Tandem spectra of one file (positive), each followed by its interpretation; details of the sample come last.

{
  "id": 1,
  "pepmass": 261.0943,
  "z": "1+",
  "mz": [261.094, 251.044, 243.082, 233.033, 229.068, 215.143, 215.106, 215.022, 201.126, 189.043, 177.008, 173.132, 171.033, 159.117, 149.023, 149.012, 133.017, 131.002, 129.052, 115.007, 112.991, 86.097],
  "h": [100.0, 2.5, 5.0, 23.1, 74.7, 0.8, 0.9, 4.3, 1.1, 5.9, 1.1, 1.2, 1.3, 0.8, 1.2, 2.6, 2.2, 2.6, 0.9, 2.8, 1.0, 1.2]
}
Probably not a sample metabolite as such: calcium adduct ion, CaC9H21N2O2S+. Estimated probability 0.52. Elutes at 72 s.

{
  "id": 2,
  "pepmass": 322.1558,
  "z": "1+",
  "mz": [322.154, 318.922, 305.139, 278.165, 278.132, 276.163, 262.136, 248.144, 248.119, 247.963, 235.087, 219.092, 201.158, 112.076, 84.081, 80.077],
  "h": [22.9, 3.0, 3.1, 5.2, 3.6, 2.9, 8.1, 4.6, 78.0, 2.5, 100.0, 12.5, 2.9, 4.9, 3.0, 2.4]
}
Ranked ion formulas (unconfirmed): C16H21FN3O3+ (77% of fragment height); C19H20N3O2+ (77% of fragment height). The first would be C16H20FN3O3 as [M+H]+. Assuming C16H21FN3O3+: peaks explained: 262.136 C14H17FN3O+, 248.144 C15H19FNO+, 235.087 C12H12FN2O2+, 112.076 C6H10NO+. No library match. Elutes at 185 s.

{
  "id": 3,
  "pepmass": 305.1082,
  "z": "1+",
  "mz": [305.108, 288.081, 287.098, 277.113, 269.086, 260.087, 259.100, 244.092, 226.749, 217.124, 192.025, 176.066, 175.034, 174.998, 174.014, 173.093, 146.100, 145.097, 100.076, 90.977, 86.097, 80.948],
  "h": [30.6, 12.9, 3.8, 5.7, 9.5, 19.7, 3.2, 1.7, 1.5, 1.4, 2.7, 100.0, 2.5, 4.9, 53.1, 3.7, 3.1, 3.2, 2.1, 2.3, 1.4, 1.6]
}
Precursor loses NH3 to 288.081, CH3NO to 260.087, C5H7NO3 to 176.066. Ranked ion formulas (unconfirmed): C12H22N2O3PS+ (84% of fragment height); C13H22ClN2O2S+ (77% of fragment height). The first would be C12H21N2O3PS as [M+H]+. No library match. Elutes at 161 s.

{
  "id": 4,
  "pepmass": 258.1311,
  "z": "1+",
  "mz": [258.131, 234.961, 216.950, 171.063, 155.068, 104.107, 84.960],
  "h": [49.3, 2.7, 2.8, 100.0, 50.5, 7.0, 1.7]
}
Fragments with one fitting formula: 104.107 C5H14NO+. Ranked ion formulas (unconfirmed): C10H21NNaO5+ (81% of fragment height). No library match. Elutes at 48 s.

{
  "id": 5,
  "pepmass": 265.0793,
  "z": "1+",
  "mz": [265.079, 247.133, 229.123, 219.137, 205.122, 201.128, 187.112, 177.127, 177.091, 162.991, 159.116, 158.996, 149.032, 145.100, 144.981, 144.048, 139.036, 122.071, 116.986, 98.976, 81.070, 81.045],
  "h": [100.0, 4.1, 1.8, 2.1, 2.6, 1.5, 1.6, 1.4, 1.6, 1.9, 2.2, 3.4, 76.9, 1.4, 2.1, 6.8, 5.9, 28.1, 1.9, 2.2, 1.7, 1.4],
  "annotation": ["C10H14N2NaO5+ precursor", "", "", "", "", "", "", "", "", "", "", "", "C5H6N2NaO2+", "", "", "", "C5H8NaO3+", "", "", "", "", ""]
}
Tentatively Thymidine, Cc1cn(C2CC(O)C(CO)O2)c(=O)[nH]c1=O or a related isomer (C10H14N2O5, [M+Na]+). Likely class: Pyrimidine nucleosides. Estimated probability 0.62. Elutes at 91 s.
Candidates for C10H14N2O5 [M+Na]+, with the chance of each: Thymidine, Cc1cn(C2CC(O)C(CO)O2)c(=O)[nH]c1=O (48%) | none of these (52%)

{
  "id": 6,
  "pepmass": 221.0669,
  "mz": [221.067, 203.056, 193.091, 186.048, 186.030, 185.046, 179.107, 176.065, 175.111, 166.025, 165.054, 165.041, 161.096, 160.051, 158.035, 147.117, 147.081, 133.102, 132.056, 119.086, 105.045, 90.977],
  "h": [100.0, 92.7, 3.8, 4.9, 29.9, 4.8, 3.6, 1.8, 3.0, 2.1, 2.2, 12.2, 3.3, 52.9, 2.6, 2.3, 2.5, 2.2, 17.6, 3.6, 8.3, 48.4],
  "annotation": ["C9H9N4O3+ precursor", "C9H7N4O2+ (H2O lost)", "", "", "", "C9H5N4O+ (2 H2O lost)", "", "", "", "", "", "C6H5N4O2+ (C3H4O lost)", "", "C8H6N3O+ (CH3NO2 lost)", "", "", "", "", "C7H6N3+ (C2H3NO3 lost)", "", "C6H5N2+", ""]
}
[M+H]+ of C9H8N4O3, probably 6-propionylpteridine-2,4(1H,3H)-dione, CCC(=O)c1cnc2[nH]c(=O)[nH]c(=O)c2n1. Likely class: Pteridines and derivatives. Estimated probability 0.88. Elutes at 197 s.
Candidates for C9H8N4O3 [M+H]+, with the chance of each: 6-propionylpteridine-2,4(1H,3H)-dione, CCC(=O)c1cnc2[nH]c(=O)[nH]c(=O)c2n1 (88%) | none of these (12%)

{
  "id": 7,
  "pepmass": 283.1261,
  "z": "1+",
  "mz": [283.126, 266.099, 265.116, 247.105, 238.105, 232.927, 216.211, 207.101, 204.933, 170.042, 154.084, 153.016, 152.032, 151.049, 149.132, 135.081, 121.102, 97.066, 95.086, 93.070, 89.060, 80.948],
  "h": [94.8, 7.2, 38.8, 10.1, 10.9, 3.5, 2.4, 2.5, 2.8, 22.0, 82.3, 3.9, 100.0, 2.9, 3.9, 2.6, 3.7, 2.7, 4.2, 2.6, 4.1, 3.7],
  "annotation": ["C11H20N2NaO5+ precursor", "", "C11H18N2NaO4+ (H2O lost)", "", "C10H17NNaO4+ (CH3NO lost)", "", "", "", "", "C5H9NNaO4+", "C6H13NNaO2+", "", "C5H7NNaO3+", "", "", "", "", "", "C7H11+", "", "C4H9O2+", ""]
}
Tentatively gamma-Glutamylleucine, CC(C)CC(NC(=O)CCC(N)C(=O)O)C(=O)O or a related isomer (C11H20N2O5, [M+Na]+). Likely class: Carboxylic acids and derivatives. Estimated probability 0.53. Elutes at 149 s.
Candidates for C11H20N2O5 [M+Na]+, with the chance of each: gamma-Glutamylleucine, CC(C)CC(NC(=O)CCC(N)C(=O)O)C(=O)O (15%) | gamma-Glu-Ile, CCC(C)C(NC(=O)CCC(N)C(=O)O)C(=O)O (5%) | none of these (80%)

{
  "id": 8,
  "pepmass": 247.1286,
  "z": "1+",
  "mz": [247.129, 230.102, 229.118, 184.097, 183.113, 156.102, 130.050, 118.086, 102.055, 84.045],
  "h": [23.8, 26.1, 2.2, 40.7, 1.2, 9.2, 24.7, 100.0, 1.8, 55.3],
  "annotation": ["C10H19N2O5+ precursor", "C10H16NO5+ (NH3 lost)", "", "C9H14NO3+ (CH5NO2 lost)", "", "C8H14NO2+ (C2H5NO3 lost)", "C5H8NO3+", "C5H12NO2+", "", "C4H6NO+"]
}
[M+H]+ of C10H18N2O5, probably gamma-glutamylvaline, CC(C)C(NC(=O)CCC(N)C(=O)O)C(=O)O. Likely class: Carboxylic acids and derivatives. Estimated probability 0.72. Elutes at 77 s.
Candidates for C10H18N2O5 [M+H]+, with the chance of each: gamma-glutamylvaline, CC(C)C(NC(=O)CCC(N)C(=O)O)C(=O)O (72%) | 2-amino-5-[[(1S)-1-carboxybutyl]amino]-5-oxopentanoic acid, CCCC(NC(=O)CCC(N)C(=O)O)C(=O)O (8%) | none of these (20%)

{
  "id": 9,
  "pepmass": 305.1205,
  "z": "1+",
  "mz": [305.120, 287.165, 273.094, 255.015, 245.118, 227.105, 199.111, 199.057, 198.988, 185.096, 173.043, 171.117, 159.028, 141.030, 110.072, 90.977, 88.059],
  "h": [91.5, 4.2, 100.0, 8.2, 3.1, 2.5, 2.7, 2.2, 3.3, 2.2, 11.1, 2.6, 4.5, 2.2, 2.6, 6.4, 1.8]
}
Precursor loses CH4O to 273.094. Ranked ion formulas (unconfirmed): C17H21O3S+ (42% of fragment height). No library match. Elutes at 74 s.

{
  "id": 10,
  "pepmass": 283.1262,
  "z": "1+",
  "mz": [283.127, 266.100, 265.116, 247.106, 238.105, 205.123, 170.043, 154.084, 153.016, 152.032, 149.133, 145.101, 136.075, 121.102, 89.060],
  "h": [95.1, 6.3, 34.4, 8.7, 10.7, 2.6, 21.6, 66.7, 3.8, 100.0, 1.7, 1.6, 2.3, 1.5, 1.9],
  "annotation": ["C11H20N2NaO5+ precursor", "C11H17NNaO5+ (NH3 lost)", "C11H18N2NaO4+ (H2O lost)", "", "C10H17NNaO4+ (CH3NO lost)", "", "C5H9NNaO4+", "C6H13NNaO2+", "", "C5H7NNaO3+", "", "", "", "", ""]
}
Tentatively gamma-Glutamylleucine, CC(C)CC(NC(=O)CCC(N)C(=O)O)C(=O)O or a related isomer (C11H20N2O5, [M+Na]+). Likely class: Carboxylic acids and derivatives. Estimated probability 0.54. Elutes at 155 s.
Candidates for C11H20N2O5 [M+Na]+, with the chance of each: gamma-Glutamylleucine, CC(C)CC(NC(=O)CCC(N)C(=O)O)C(=O)O (15%) | gamma-Glu-Ile, CCC(C)C(NC(=O)CCC(N)C(=O)O)C(=O)O (5%) | none of these (80%)

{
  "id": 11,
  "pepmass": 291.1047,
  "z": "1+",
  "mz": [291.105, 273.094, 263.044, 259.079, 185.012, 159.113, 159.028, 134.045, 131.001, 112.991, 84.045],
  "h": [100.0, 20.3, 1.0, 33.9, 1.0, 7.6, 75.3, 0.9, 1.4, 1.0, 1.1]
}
Precursor loses H2O to 273.094, CH4O to 259.079. Fragments with one fitting formula: 159.113 C7H15N2O2+. No confident formula. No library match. Elutes at 54 s.

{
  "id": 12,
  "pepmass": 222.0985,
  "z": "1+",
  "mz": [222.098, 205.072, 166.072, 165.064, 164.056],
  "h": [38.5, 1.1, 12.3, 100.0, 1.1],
  "annotation": ["C9H12N5O2+ precursor", "", "C6H8N5O+ (C3H4O lost)", "C6H7N5O+•", ""]
}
[M+H]+ of C9H11N5O2; best candidate, uncertain: Isosepiapterin, CCC(=O)C1=Nc2c([nH]c(N)nc2=O)NC1. Likely class: Pteridines and derivatives. Estimated probability 0.54. Elutes at 173 s.
Candidates, with the chance of each: Isosepiapterin, CCC(=O)C1=Nc2c([nH]c(N)nc2=O)NC1 as [M+H]+ (54%) | Dihydrobiopterin, CC(O)C(O)C1=Nc2c([nH]c(N)nc2=O)NC1 as [M+H-H2O]+ (3%) | none of these (43%)

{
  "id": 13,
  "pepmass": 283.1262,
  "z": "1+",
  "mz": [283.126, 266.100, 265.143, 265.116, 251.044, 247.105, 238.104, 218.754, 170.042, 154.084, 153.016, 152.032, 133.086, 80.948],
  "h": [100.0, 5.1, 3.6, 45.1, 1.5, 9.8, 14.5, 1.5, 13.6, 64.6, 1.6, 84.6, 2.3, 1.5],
  "annotation": ["C11H20N2NaO5+ precursor", "C11H17NNaO5+ (NH3 lost)", "", "C11H18N2NaO4+ (H2O lost)", "", "", "C10H17NNaO4+ (CH3NO lost)", "", "C5H9NNaO4+", "C6H13NNaO2+", "", "C5H7NNaO3+", "", ""]
}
Tentatively gamma-Glutamylleucine, CC(C)CC(NC(=O)CCC(N)C(=O)O)C(=O)O or a related isomer (C11H20N2O5, [M+Na]+). Likely class: Carboxylic acids and derivatives. Estimated probability 0.54. Elutes at 165 s.
Candidates for C11H20N2O5 [M+Na]+, with the chance of each: gamma-Glutamylleucine, CC(C)CC(NC(=O)CCC(N)C(=O)O)C(=O)O (15%) | gamma-Glu-Ile, CCC(C)C(NC(=O)CCC(N)C(=O)O)C(=O)O (5%) | none of these (80%)

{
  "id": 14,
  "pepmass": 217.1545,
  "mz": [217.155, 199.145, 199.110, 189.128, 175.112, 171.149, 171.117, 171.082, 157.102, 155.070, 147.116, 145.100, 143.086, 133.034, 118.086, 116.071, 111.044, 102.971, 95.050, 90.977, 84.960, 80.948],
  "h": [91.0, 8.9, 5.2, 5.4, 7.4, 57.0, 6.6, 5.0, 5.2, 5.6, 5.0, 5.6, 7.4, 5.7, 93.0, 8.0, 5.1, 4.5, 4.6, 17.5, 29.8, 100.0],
  "annotation": ["C10H21N2O3+ precursor", "C10H19N2O2+ (H2O lost)", "", "", "", "C9H19N2O+ (CH2O2 lost)", "", "", "", "", "", "", "", "", "C5H12NO2+ (C5H9NO lost)", "C5H10NO2+", "C6H7O2+", "", "C6H7O+", "", "", ""]
}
Ion C10H21N2O3+, likely [M+H]+ of C10H20N2O3; structure open. Likely class: Carboxylic acids and derivatives. Estimated probability 0.98. Elutes at 73 s.

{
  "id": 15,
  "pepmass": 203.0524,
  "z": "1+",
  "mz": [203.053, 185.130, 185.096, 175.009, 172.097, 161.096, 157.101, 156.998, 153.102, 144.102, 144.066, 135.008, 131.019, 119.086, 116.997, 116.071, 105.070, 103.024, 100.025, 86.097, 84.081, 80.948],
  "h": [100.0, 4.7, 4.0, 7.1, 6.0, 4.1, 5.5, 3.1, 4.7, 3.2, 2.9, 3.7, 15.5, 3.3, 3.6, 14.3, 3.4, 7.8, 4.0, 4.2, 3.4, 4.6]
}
Fragments with one fitting formula: 105.070 C8H9+. No confident formula. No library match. Elutes at 52 s.

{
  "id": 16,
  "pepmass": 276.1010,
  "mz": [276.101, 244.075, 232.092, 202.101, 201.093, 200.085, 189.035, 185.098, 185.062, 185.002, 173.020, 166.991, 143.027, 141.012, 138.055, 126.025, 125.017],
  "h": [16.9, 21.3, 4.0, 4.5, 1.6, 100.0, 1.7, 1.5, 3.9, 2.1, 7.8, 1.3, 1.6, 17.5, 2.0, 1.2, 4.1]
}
Precursor loses CH4O to 244.075. Ranked ion formulas (unconfirmed): C10H18N3O4S+ (75% of fragment height). The first would be C10H17N3O4S as [M+H]+. Assuming C10H18N3O4S+: assigned ions: 244.075 C9H14N3O3S+, 202.101 C8H16N3OS+, 200.085 C8H14N3OS+, 141.012 C5H5N2OS+, 125.017 C5H5N2S+. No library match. Elutes at 50 s.

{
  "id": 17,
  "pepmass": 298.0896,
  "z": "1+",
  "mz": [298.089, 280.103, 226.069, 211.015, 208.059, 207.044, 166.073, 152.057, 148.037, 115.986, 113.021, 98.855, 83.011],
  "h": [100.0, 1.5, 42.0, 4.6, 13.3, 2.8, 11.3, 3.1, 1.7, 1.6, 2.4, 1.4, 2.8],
  "annotation": ["C11H17NNaO7+ precursor", "", "C8H13NNaO5+ (C3H4O2 lost)", "", "C8H11NNaO4+ (C3H6O3 lost)", "", "", "", "C6H7NNaO2+", "", "C3H6NaO3+", "", "C2H4NaO2+"]
}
Ion C11H17NNaO7+, likely [M+Na]+ of C11H17NO7; structure open. Estimated probability 0.81. Elutes at 89 s.
Candidates for C11H17NO7 [M+Na]+, with the chance of each: CC(O)=NC1C2OCC(O2)C(O)C1OC(C)C(=O)O (25%) | CC(=O)NC1C2COC(O2)C(O)C1OC(C)C(=O)O (10%) | C=CC(=O)OC(C(C=O)NC(C)=O)C(O)C(O)CO (5%) | none of these (60%)

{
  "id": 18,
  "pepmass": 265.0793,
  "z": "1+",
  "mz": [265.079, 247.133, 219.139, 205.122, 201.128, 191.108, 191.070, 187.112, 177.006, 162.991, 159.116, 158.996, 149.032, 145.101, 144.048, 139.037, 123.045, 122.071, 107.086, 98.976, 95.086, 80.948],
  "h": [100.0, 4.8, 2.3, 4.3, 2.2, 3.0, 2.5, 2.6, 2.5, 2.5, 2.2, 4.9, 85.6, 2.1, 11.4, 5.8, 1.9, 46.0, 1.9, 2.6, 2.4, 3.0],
  "annotation": ["C10H14N2NaO5+ precursor", "", "", "", "", "", "", "", "", "", "", "", "C5H6N2NaO2+", "", "", "C5H8NaO3+", "", "", "", "", "", ""]
}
Tentatively Thymidine, Cc1cn(C2CC(O)C(CO)O2)c(=O)[nH]c1=O or a related isomer (C10H14N2O5, [M+Na]+). Likely class: Pyrimidine nucleosides. Estimated probability 0.62. Elutes at 86 s.
Candidates for C10H14N2O5 [M+Na]+, with the chance of each: Thymidine, Cc1cn(C2CC(O)C(CO)O2)c(=O)[nH]c1=O (48%) | none of these (52%)

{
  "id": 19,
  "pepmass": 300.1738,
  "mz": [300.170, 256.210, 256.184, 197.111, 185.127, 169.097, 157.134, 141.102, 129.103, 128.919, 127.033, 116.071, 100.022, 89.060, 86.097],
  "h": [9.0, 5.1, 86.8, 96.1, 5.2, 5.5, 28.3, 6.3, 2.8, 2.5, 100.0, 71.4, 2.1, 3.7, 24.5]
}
Precursor loses CO2 to 256.184. Ranked ion formulas (unconfirmed): C14H26N3O2S+ (88% of fragment height). The first would be C14H25N3O2S as [M+H]+. Assuming C14H26N3O2S+: fragment formulas: 256.184 C13H26N3S+, 197.111 C10H17N2S+, 169.097 C8H13N2O2+, 157.134 C8H17N2O+, 141.102 C7H13N2O+, 127.033 C5H7N2S+, 116.071 C5H10NO2+, 86.097 C5H12N+. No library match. Elutes at 185 s.

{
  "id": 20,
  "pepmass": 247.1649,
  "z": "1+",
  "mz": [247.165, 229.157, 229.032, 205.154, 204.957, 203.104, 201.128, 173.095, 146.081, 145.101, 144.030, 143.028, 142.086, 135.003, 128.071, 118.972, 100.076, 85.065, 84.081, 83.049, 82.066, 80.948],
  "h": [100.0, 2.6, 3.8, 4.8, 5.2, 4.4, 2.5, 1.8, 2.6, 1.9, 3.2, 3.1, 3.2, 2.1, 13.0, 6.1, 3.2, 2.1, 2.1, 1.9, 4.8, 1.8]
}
Tentative composition C11H23N2O4+. Elutes at 51 s.

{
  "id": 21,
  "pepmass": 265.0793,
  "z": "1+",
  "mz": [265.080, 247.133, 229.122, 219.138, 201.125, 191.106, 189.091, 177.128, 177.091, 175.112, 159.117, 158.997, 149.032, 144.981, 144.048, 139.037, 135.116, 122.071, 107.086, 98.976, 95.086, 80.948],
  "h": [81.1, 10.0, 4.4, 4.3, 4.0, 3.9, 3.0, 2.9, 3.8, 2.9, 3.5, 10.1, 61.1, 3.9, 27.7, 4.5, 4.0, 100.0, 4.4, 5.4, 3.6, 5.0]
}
The ion is C10H14N2NaO5+. Elutes at 80 s.

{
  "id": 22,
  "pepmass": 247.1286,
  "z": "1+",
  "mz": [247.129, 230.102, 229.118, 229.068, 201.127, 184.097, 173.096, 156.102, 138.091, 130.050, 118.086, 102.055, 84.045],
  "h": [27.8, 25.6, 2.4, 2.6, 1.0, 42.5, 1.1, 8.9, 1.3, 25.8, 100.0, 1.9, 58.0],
  "annotation": ["C10H19N2O5+ precursor", "C10H16NO5+ (NH3 lost)", "", "", "", "C9H14NO3+ (CH5NO2 lost)", "", "C8H14NO2+ (C2H5NO3 lost)", "", "C5H8NO3+", "C5H12NO2+", "", "C4H6NO+"]
}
[M+H]+ of C10H18N2O5, probably gamma-glutamylvaline, CC(C)C(NC(=O)CCC(N)C(=O)O)C(=O)O. Likely class: Carboxylic acids and derivatives. Estimated probability 0.72. Elutes at 71 s.
Candidates for C10H18N2O5 [M+H]+, with the chance of each: gamma-glutamylvaline, CC(C)C(NC(=O)CCC(N)C(=O)O)C(=O)O (72%) | 2-amino-5-[[(1S)-1-carboxybutyl]amino]-5-oxopentanoic acid, CCCC(NC(=O)CCC(N)C(=O)O)C(=O)O (8%) | none of these (20%)

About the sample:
Source given for the study: environmental samples
MS platform: Q Exactive
Preparation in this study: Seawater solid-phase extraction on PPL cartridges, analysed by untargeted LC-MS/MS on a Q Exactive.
Material: coastal sea water DOM
Extract: PPL solid-phase extraction
Study: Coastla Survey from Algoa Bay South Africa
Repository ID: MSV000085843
